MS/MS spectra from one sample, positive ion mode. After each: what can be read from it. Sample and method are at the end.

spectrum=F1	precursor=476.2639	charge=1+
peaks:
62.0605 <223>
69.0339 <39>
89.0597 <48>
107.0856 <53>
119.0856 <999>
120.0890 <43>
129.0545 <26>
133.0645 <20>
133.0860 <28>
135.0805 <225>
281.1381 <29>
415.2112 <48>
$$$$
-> Ranked ion formulas (unconfirmed): C26H38NO7+ (score 0.86, explains 92%). Under C26H38NO7+: peaks explained: 415.2112 C24H31O6+, 135.0805 C9H11O+, 119.0856 C9H11+, 107.0856 C8H11+. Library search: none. tR 328 s.

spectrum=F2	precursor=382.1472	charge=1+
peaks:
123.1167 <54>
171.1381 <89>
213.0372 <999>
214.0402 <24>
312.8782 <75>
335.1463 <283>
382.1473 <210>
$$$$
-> Low-mass fragments fit 171.1381 C10H19O2+, 123.1167 C9H15+. Ranked ion formulas (unconfirmed): C22H24NO3S+ (score 0.46, explains 80%); C16H25NNaO8+ (score 0.42, explains 80%). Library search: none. tR 332 s.

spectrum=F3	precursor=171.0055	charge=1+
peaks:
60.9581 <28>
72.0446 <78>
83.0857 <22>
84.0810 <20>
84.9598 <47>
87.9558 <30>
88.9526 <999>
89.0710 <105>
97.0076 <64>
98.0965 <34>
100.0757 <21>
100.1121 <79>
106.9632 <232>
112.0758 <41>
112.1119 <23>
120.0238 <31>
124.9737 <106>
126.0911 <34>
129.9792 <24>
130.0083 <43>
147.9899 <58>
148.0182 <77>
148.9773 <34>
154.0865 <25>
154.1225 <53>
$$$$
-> No confident formula. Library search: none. tR 334 s.

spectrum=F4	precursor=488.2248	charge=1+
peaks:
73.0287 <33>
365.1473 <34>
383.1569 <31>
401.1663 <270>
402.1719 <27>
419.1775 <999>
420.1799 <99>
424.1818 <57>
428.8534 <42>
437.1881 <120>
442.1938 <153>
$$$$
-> Ranked ion formulas (unconfirmed): C19H39NO11P+ (score 0.11, explains 83%). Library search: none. tR 334 s.

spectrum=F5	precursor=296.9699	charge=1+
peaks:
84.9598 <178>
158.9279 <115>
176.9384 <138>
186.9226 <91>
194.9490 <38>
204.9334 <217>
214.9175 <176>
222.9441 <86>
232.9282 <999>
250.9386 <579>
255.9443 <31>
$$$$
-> Likely inorganic or metal-containing ion. tR 333 s.

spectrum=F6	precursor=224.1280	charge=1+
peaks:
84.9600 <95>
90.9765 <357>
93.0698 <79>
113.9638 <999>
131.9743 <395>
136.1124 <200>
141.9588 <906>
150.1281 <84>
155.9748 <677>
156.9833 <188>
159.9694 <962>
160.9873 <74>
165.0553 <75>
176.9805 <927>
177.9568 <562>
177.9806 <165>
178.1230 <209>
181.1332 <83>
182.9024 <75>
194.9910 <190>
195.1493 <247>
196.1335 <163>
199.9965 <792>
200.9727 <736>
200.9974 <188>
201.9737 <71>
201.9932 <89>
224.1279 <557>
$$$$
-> Tentative composition C12H18NO3+. This spectrum alone may not be enough to confirm it. Much of the strong signal is not assigned to this ion. tR 331 s.

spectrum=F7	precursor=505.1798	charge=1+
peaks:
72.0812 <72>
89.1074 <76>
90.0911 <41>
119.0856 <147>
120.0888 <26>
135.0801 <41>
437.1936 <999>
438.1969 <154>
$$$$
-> Low-mass fragments fit 119.0856 C9H11+, 89.1074 C4H13N2+, 72.0812 C4H10N+. No confident formula. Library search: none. tR 328 s.

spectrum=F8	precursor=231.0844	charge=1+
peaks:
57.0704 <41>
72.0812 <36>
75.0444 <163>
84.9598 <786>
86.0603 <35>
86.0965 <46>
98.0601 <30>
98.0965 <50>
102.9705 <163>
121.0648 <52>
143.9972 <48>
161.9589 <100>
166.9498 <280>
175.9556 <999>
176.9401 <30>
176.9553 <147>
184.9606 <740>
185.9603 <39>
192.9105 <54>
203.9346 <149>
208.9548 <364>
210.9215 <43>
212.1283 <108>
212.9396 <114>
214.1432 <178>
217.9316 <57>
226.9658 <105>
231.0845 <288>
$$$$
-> Low-mass fragments fit 121.0648 C8H9O+, 75.0444 C3H7O2+. No confident formula. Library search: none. tR 336 s.

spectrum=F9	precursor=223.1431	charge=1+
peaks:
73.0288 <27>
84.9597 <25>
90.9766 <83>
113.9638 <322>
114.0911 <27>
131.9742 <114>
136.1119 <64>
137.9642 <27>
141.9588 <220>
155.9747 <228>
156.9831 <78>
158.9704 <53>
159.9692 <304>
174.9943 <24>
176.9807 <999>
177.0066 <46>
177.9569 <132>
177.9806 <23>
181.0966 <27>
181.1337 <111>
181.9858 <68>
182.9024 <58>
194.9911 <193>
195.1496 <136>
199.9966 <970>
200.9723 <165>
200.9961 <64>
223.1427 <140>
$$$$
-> Precursor loses C2H2O to 181.1337. Low-mass fragments fit 136.1119 C9H14N+. No confident formula. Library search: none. tR 335 s.

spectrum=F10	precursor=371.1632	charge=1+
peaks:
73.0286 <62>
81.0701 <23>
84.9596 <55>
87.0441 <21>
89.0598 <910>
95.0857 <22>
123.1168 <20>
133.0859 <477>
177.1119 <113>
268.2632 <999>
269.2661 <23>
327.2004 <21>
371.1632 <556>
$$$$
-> Low-mass fragments fit 133.0859 C6H13O3+, 89.0598 C4H9O2+, 73.0286 C3H5O2+. Possible markers: 133.0859 (polyethylene glycol unit), 89.0598 (polyethylene glycol unit). No confident formula. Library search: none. tR 338 s.

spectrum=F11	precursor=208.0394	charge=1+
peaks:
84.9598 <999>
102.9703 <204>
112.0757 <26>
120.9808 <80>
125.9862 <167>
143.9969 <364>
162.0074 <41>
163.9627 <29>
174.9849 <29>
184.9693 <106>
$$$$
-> Likely inorganic or metal-containing ion. tR 330 s.

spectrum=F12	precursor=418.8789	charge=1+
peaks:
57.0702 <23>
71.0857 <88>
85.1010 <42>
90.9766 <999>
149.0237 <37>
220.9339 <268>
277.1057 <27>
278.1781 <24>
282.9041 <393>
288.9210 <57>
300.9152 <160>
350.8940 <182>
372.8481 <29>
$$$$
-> Likely inorganic or metal-containing ion. tR 337 s.

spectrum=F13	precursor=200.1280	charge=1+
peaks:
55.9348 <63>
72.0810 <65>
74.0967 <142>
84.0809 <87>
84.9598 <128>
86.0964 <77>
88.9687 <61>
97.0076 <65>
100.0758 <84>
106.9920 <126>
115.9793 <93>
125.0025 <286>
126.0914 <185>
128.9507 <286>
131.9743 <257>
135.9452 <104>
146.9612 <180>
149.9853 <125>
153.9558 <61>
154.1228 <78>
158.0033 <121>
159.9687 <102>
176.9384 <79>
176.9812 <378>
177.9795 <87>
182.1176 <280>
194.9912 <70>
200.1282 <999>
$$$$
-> Tentative composition C10H18NO3+. tR 337 s.

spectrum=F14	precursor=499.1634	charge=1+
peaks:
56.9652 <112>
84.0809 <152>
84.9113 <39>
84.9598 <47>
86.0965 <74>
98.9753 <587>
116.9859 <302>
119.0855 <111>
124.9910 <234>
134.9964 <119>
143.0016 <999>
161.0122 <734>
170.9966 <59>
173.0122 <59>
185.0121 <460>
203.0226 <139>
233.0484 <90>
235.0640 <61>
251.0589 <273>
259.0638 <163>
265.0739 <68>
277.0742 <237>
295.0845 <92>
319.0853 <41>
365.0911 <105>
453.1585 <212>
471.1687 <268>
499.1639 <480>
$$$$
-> Precursor loses CO to 471.1687, CH2O2 to 453.1585. Low-mass fragments fit 119.0855 C9H11+, 86.0965 C5H12N+, 84.0809 C5H10N+. Possible markers: 84.0809 (lysine or pipecolate immonium). No confident formula. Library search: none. tR 328 s.

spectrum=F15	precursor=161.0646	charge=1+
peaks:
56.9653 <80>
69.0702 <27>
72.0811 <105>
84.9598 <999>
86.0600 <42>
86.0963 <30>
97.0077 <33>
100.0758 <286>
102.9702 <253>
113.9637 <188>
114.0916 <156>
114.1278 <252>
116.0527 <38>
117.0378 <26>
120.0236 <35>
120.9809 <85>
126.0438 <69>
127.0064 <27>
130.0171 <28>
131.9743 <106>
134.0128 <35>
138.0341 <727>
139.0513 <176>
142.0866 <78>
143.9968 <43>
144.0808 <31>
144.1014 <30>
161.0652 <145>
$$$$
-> No confident formula. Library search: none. tR 336 s.

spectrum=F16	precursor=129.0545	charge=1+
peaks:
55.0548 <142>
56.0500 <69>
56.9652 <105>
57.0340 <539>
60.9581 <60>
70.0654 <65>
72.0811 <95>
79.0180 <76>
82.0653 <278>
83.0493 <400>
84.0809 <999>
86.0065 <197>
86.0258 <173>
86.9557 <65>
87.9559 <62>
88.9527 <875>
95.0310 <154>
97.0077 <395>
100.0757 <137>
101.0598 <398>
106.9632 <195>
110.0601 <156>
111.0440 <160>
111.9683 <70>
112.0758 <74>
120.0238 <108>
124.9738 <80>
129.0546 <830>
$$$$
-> Precursor loses H2O to 111.0440, CO to 101.0598, CH2O2 to 83.0493, C2H2O3 to 55.0548. Low-mass fragments fit 111.0440 C6H7O2+, 101.0598 C5H9O2+, 83.0493 C5H7O+, 57.0340 C3H5O+, 56.0500 C3H6N+, 55.0548 C4H7+. No confident formula. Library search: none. tR 331 s.

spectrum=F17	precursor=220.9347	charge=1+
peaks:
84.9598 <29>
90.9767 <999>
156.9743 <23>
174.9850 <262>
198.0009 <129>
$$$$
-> Likely inorganic or metal-containing ion. A better scan would help confirm this. tR 332 s.

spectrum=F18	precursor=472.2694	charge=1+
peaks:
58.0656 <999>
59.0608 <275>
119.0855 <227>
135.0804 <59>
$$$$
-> Low-mass fragments fit 135.0804 C9H11O+, 119.0855 C9H11+, 59.0608 C2H7N2+, 58.0656 C3H8N+. No confident formula. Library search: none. tR 329 s.

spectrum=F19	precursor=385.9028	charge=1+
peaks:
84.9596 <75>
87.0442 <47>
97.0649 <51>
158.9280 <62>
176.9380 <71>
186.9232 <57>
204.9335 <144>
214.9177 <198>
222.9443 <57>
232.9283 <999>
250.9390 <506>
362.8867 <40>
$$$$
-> Likely inorganic or metal-containing ion. tR 331 s.

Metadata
Mass spectrometer: Q Exactive
Study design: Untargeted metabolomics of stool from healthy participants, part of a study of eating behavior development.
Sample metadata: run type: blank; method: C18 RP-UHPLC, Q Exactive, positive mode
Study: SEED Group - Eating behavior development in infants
